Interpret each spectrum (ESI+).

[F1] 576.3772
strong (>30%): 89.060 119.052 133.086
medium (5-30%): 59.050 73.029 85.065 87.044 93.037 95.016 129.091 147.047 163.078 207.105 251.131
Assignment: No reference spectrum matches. Formula: undetermined. Small ions: 133.086 C6H13O3+, 129.091 C7H13O2+, 89.060 C4H9O2+, 87.044 C4H7O2+, 85.065 C5H9O+, 73.029 C3H5O2+, 59.050 C3H7O+. Often a marker: 133.086 (polyethylene glycol unit), 89.060 (polyethylene glycol unit); isomers are possible. Elutes at 250 s.

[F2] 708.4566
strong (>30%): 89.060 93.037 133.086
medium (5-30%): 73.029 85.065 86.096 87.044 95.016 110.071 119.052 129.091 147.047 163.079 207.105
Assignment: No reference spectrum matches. Formula: undetermined. Small ions: 133.086 C6H13O3+, 129.091 C7H13O2+, 110.071 C5H8N3+, 89.060 C4H9O2+, 87.044 C4H7O2+, 86.096 C5H12N+, 85.065 C5H9O+, 73.029 C3H5O2+. Often a marker: 133.086 (polyethylene glycol unit), 89.060 (polyethylene glycol unit); isomers are possible. Elutes at 258 s.

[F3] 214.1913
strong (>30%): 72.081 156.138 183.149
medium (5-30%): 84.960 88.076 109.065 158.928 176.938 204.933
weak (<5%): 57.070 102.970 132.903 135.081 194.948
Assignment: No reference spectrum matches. Formula candidates: C11H24N3O+ 0.39. Mass differences fit CH5N to 183.149. Small ions: 156.138 C9H18NO+, 88.076 C4H10NO+, 72.081 C4H10N+. Elutes at 202 s.

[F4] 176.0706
strong (>30%): 130.065 [C9H8N+ indolylmethyl (quinolinium)]
medium (5-30%): 87.044 [C4H7O2+ loss of C6H3N] 106.992 125.003 128.951 146.961 176.070 [C10H10NO2+ (precursor)]
weak (<5%): 55.935 97.008 132.036 135.945 153.956 158.003
Assignment: [M+H]+ of C10H9NO2, probably Indole-3-acetic acid, O=C(O)Cc1c[nH]c2ccccc12. Confidence 0.79. Elutes at 192 s.
Chance of each structure for C10H9NO2 [M+H]+: Indole-3-acetic acid, O=C(O)Cc1c[nH]c2ccccc12, p=0.79 | not listed, p=0.21

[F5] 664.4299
strong (>30%): 89.060 [C4H9O2+] 119.052 [C5H11OS+] 133.086 [C6H13O3+]
medium (5-30%): 59.050 [C3H7O+] 73.029 [C3H5O2+] 75.026 [C3H7S+] 87.044 [C4H7O2+] 93.037 [C3H9OS+] 95.016 [C2H7O2S+] 129.091 [C7H13O2+] 147.047 [C6H11O2S+] 159.083 [C8H15OS+] 163.079 [C7H15O2S+] 207.105 [C9H19O3S+]
Assignment: Tentative composition C30H66NO12S+. The call may need more than this one scan. Confidence 0.51. Elutes at 256 s.
Chance of each structure for C30H62O12S [M+NH4]+: CCCCCCCCCCCCCCOCCOCCOCCOCCOCCOCCOCCOCCOS(=O)(=O)O, p=0.30 | not listed, p=0.70

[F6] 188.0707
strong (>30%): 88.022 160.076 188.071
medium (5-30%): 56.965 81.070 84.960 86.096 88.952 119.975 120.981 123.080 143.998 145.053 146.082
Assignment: Tentative composition C11H10NO2+. Elutes at 230 s.

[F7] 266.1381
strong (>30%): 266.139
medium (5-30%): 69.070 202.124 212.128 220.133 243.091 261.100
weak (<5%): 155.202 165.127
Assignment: Tentative composition C14H20NO4+. This scan alone may not settle the call. Elutes at 224 s.

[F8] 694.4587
strong (>30%): 89.060 [C4H9O2+] 133.086 [C6H13O3+]
medium (5-30%): 87.044 [C4H7O2+] 177.112 [C8H17O4+]
weak (<5%): 103.075 107.070 131.070
Assignment: C31H68NO15+; most likely C31H64O15 as [M+NH4]+. No structure assigned. Confidence 0.85. Elutes at 220 s.
